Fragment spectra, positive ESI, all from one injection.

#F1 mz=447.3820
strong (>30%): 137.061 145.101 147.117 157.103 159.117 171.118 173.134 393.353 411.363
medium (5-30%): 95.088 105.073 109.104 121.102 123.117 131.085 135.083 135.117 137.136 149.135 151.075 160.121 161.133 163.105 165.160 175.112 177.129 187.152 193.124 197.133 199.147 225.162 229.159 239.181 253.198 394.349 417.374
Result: Neutral losses: CH2O to 417.374, 2 H2O to 411.363, 3 H2O to 393.353. Low-mass fragments fit 161.133 C12H17+, 159.117 C12H15+, 147.117 C11H15+, 145.101 C11H13+, 135.117 C10H15+, 131.085 C10H11+, 123.117 C9H15+. Formula: undetermined. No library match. RT 523 s.

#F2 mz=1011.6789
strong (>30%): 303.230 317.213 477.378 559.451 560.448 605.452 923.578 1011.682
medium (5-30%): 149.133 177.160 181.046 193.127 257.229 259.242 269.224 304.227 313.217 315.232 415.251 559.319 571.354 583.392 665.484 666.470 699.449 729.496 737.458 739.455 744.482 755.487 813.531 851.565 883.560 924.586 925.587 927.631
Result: Low-mass fragments fit 149.133 C11H17+. Formula: undetermined. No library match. RT 529 s.

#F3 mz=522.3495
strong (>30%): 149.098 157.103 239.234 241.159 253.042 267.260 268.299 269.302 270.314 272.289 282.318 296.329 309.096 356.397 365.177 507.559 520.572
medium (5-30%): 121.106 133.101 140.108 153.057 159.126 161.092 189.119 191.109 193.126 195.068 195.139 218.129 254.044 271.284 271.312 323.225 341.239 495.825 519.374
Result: Low-mass fragments fit 161.092 C6H13N2O3+, 133.101 C10H13+. Formula: undetermined. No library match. RT 531 s.

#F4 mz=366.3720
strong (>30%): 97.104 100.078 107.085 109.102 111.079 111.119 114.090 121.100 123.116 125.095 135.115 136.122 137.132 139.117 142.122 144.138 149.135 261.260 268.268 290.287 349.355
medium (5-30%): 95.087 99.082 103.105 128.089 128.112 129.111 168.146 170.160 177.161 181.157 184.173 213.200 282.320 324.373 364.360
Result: Low-mass fragments fit 137.132 C10H17+, 123.116 C9H15+. Formula: undetermined. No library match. RT 535 s.

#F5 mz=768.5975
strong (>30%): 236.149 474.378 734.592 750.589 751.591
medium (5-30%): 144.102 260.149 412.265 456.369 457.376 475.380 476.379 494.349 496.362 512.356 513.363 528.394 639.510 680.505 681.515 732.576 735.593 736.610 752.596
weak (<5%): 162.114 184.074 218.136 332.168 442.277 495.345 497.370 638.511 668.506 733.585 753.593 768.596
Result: Neutral losses: H2O to 750.589, 2 H2O to 732.576. Formula: undetermined. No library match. RT 536 s.

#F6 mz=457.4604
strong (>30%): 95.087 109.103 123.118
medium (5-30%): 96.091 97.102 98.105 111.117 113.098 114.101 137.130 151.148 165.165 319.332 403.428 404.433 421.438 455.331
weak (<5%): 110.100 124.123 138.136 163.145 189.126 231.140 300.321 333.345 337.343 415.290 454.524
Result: C29H61O3+; most likely C29H60O3 as [M+H]+. No structure assigned. Much of the strong signal is not assigned to this ion. RT 538 s.

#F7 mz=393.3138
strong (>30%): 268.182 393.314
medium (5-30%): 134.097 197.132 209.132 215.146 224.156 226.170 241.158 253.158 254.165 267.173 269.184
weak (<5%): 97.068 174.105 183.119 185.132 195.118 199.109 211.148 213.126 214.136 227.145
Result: Tentative formulas, best first: C28H41O+, score 0.64. Under C28H41O+: fragments: 241.158 C17H21O+, 211.148 C16H19+, 209.132 C16H17+, 197.132 C15H17+, 185.132 C14H17+. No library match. RT 539 s.

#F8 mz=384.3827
strong (>30%): 296.294 [C19H38NO+]
medium (5-30%): 128.148 142.160 [C9H20N+] 170.190 [C11H24N+] 184.204 185.203 198.220 240.267 280.298 282.275 297.297 298.313 314.304 352.349 382.443
weak (<5%): 98.102 129.147 156.170 171.194 199.230 212.194 212.236 254.249 270.273 282.325 299.315 310.349 339.381 340.355 341.352 382.356
Result: Tentative composition C24H50NO2+. This scan alone may not settle the call. Estimated probability 0.88. RT 541 s.

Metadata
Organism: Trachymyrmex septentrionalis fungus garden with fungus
MS platform: maXis
Study design: Fungus gardens of the ant Trachymyrmex septentrionalis colonized with the fungal strain JKS1884 were deconstructed into many sub-samples and extracted for metabolomics. The design maps chemistry across fungus garden pieces, with ants, blanks and standards as controls.
Extract: dichloromethane-methanol 2:1
Strain: JKS1884
Method: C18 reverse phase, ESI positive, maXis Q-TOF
Material: fungus garden
Study: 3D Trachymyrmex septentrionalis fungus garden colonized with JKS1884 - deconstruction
